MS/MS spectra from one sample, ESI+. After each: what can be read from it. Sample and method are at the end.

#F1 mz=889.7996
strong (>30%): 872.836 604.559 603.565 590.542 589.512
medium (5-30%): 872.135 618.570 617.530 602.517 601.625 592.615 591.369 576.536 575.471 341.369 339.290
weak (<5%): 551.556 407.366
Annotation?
Tentative composition C55H105N2O6+. Another ion of the same compound would help confirm this. Elutes at 27.9 min.

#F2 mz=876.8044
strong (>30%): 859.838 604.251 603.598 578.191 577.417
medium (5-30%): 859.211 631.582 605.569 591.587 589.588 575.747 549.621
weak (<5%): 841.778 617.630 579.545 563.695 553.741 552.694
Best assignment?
Tentative composition C55H106NO6+. Some main peaks are unassigned, so the spectrum may be mixed. Elutes at 28.2 min.

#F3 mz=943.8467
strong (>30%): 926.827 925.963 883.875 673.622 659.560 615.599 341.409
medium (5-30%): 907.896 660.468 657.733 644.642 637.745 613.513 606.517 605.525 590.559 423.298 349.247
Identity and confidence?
Tentative composition C59H111N2O6+. Another ion of the same compound would help confirm this. Elutes at 28.2 min.

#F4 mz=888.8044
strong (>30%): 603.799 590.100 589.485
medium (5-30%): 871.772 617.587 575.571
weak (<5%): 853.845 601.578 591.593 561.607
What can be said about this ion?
Tentative composition C56H106NO6+. Elutes at 28.0 min.

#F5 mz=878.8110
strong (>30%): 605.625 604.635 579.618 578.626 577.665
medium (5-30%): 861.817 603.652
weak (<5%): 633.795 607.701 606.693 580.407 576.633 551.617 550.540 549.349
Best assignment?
Tentative composition C55H106NO6+. The selected precursor is its M+2 isotope peak. Elutes at 28.2 min.

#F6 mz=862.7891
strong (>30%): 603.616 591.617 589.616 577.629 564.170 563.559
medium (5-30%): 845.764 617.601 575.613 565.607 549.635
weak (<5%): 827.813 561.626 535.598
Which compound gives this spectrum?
Tentative composition C54H104NO6+. Elutes at 28.0 min.

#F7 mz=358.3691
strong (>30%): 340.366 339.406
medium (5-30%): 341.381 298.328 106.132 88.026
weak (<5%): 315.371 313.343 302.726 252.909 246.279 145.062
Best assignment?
Tentative composition C22H48NO2+. Some main peaks are unassigned, so the spectrum may be mixed. Elutes at 28.2 min.

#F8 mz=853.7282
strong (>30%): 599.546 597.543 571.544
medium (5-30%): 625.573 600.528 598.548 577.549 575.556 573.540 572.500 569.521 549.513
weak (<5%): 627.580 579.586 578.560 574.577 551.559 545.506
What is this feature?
Composition C53H98NaO6+; not identified further. A better scan would help confirm this. Elutes at 27.9 min.

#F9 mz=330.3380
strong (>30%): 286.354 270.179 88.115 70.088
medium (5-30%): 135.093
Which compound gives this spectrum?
Tentative composition C20H44NO2+. Some main peaks are unassigned, so the spectrum may be mixed. Elutes at 28.1 min.

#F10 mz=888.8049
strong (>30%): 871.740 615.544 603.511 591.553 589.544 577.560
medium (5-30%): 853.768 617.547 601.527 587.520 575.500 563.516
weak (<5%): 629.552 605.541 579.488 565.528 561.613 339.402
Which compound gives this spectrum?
Composition C56H106NO6+; not identified further. Elutes at 28.1 min.

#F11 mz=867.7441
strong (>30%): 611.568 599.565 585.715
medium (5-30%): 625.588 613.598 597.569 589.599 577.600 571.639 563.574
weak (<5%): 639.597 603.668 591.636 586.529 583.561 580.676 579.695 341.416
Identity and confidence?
Composition C54H100NaO6+; not identified further. A better scan would help confirm this. Elutes at 28.0 min.

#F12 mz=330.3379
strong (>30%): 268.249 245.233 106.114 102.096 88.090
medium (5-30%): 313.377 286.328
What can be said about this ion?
Tentative composition C20H44NO2+. Some main peaks are unassigned, so the spectrum may be mixed. Elutes at 28.0 min.

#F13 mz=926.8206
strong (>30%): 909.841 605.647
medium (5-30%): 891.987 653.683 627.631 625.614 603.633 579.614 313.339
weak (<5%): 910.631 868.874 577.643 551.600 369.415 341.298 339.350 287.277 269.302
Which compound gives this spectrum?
Tentative composition C59H108NO6+. Elutes at 28.1 min.

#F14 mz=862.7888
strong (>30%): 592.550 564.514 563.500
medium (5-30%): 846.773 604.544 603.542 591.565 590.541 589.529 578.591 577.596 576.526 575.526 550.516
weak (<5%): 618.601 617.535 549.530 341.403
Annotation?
Likely formula C54H100O6 ([M+NH4]+, ion C54H104NO6+). Elutes at 27.9 min.

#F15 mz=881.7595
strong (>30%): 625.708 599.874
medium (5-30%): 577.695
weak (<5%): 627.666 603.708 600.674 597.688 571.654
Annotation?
Composition C55H102NaO6+; not identified further. A better scan would help confirm this. Some main peaks are unassigned, so the spectrum may be mixed. Elutes at 28.2 min.

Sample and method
Source: Homo sapiens
MS platform: LTQ Orbitrap Velos
Study design: Lipidomics of human HEK293T cells to see how SARS-CoV-2 changes host lipids. Cells were either infected with SARS-CoV-2 or mock-infected, or transfected with individual viral proteins or an empty vector control.
Preparation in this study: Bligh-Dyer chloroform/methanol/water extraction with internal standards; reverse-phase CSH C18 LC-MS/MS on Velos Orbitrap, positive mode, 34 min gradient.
Strain: HEK293T
Material: cells
Treatment: viral protein orf6 plasmid
Time: 48 h
Dataset: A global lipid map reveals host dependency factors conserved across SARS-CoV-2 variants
